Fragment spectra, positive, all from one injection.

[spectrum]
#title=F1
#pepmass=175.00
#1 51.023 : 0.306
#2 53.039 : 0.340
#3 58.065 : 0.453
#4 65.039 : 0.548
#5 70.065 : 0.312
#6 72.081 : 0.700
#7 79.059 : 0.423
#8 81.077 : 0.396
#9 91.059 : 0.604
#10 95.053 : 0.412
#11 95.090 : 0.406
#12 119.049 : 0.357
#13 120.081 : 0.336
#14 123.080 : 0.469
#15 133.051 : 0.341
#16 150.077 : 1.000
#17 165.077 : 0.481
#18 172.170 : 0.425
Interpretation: Likely inorganic or metal-containing ion. This scan alone may not settle the call. Estimated probability 0.78. Eluted at 7.2 min.

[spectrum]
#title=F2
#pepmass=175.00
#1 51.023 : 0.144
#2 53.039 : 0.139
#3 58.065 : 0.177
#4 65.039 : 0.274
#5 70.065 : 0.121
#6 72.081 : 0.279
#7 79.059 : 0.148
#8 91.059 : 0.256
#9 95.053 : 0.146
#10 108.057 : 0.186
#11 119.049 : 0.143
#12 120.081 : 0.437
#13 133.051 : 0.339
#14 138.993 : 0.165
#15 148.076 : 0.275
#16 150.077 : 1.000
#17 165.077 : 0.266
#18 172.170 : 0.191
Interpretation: Likely inorganic or metal-containing ion. This scan alone may not settle the call. Estimated probability 0.78. Eluted at 7.3 min.

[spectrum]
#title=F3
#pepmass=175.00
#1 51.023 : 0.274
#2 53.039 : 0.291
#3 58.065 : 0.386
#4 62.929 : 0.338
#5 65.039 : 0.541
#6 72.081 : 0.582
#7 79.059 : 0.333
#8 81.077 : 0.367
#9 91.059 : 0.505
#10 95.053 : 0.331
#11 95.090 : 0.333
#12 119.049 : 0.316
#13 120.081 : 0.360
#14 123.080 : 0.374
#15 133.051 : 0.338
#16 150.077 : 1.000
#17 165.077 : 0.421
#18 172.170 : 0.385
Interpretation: Likely inorganic or metal-containing ion. This scan alone may not settle the call. Estimated probability 0.78. Eluted at 7.2 min.

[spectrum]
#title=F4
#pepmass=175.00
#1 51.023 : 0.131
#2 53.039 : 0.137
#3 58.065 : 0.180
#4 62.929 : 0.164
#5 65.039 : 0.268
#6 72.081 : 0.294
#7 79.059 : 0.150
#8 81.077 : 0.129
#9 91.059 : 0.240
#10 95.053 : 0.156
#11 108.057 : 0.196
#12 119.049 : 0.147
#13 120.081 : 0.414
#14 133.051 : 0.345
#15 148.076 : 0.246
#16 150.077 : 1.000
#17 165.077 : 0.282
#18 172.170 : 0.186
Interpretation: Likely inorganic or metal-containing ion. This scan alone may not settle the call. Estimated probability 0.78. Eluted at 7.3 min.

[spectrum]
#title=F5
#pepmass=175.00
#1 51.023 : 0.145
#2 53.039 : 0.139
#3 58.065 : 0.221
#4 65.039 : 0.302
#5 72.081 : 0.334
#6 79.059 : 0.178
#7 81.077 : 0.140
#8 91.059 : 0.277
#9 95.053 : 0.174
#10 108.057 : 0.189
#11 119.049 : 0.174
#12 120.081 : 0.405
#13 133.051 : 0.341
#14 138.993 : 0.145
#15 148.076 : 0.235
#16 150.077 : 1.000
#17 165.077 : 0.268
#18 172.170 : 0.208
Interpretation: Likely inorganic or metal-containing ion. This scan alone may not settle the call. Estimated probability 0.78. Eluted at 7.3 min.

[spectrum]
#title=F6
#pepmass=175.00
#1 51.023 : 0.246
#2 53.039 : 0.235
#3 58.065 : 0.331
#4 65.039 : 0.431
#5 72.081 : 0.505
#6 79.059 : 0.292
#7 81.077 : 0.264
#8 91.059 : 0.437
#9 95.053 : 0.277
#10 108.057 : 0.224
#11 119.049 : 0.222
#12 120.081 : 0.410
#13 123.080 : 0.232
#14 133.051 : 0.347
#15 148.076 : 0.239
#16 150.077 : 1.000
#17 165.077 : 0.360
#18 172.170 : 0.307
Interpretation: Likely inorganic or metal-containing ion. This scan alone may not settle the call. Estimated probability 0.78. Eluted at 7.2 min.

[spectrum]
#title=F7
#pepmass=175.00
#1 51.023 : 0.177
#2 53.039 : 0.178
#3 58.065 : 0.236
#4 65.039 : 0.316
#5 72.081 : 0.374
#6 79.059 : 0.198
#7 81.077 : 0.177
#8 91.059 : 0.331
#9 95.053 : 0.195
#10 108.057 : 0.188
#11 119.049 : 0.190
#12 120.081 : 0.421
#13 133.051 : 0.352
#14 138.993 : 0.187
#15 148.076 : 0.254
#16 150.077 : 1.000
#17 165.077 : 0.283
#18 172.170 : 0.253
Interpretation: Likely inorganic or metal-containing ion. This scan alone may not settle the call. Estimated probability 0.78. Eluted at 7.3 min.

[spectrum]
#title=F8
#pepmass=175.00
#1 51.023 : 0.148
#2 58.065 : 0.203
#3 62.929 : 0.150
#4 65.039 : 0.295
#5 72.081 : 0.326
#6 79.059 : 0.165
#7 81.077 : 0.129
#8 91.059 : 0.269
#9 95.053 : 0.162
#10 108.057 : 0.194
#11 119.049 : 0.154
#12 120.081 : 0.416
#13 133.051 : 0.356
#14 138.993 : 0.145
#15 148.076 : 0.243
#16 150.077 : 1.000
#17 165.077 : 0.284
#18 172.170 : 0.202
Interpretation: Likely inorganic or metal-containing ion. This scan alone may not settle the call. Estimated probability 0.78. Eluted at 7.3 min.

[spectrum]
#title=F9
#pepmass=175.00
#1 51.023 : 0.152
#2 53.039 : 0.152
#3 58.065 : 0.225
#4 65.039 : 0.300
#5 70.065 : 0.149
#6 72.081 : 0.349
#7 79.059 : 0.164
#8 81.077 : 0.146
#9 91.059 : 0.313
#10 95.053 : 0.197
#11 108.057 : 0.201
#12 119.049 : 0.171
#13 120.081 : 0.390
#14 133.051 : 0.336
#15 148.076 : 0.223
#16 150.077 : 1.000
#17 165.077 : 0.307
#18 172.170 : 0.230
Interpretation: Likely inorganic or metal-containing ion. This scan alone may not settle the call. Estimated probability 0.78. Eluted at 7.3 min.

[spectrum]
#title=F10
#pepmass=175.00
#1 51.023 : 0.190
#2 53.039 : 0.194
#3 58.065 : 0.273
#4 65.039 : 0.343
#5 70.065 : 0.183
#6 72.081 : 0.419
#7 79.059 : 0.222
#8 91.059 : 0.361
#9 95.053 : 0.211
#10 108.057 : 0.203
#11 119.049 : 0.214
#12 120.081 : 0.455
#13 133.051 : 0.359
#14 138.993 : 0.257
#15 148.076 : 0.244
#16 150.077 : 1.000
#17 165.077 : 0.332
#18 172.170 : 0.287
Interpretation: Likely inorganic or metal-containing ion. This scan alone may not settle the call. Estimated probability 0.78. Eluted at 7.3 min.

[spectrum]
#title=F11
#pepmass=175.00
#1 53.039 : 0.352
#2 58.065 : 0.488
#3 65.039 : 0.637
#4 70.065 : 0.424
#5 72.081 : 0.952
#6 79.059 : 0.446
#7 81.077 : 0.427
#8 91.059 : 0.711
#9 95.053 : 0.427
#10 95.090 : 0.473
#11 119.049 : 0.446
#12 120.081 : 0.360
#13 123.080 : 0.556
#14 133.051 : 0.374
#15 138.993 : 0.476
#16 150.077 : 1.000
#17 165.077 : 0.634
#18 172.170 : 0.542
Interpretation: Likely inorganic or metal-containing ion. This scan alone may not settle the call. Estimated probability 0.78. Eluted at 7.2 min.

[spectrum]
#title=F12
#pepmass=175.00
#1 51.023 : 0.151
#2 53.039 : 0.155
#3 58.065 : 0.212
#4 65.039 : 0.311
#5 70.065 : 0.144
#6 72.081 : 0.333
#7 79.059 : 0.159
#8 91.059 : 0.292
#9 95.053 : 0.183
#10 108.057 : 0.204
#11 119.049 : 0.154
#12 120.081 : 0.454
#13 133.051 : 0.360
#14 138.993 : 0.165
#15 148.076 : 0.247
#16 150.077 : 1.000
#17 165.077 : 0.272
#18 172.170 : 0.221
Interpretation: Likely inorganic or metal-containing ion. This scan alone may not settle the call. Estimated probability 0.78. Eluted at 7.3 min.

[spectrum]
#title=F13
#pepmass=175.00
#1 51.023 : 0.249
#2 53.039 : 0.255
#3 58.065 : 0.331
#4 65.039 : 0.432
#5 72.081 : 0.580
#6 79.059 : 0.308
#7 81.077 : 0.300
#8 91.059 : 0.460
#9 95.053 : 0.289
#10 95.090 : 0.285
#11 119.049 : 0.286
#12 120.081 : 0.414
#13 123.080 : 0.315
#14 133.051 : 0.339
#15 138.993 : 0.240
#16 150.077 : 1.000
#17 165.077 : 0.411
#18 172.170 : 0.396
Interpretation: Likely inorganic or metal-containing ion. This scan alone may not settle the call. Estimated probability 0.78. Eluted at 7.2 min.

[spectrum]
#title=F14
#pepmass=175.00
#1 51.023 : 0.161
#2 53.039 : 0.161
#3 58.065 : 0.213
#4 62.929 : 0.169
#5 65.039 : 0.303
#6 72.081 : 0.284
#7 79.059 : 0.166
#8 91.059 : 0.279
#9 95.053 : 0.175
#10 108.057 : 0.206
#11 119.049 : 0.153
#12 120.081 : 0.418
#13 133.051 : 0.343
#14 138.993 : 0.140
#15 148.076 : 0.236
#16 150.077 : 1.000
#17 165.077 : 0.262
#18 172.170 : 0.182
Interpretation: Likely inorganic or metal-containing ion. This scan alone may not settle the call. Estimated probability 0.78. Eluted at 7.3 min.

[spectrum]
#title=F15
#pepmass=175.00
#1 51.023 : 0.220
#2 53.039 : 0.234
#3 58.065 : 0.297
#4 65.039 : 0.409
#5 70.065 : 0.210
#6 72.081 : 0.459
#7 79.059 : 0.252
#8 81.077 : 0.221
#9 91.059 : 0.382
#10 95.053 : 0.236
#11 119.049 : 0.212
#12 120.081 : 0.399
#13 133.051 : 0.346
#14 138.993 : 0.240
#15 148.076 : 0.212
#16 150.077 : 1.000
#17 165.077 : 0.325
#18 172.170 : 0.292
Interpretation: Likely inorganic or metal-containing ion. This scan alone may not settle the call. Estimated probability 0.78. Eluted at 7.2 min.

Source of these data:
Organism listed for the study: Air samples (PM2.5)
Mass spectrometer: Q Exactive HF-X
This injection: extract: water (water-soluble organic compounds); material: PM2.5 air particulate
Project: MCOH LC-Orbitrap HRMS ESI+ WSOC Dataset
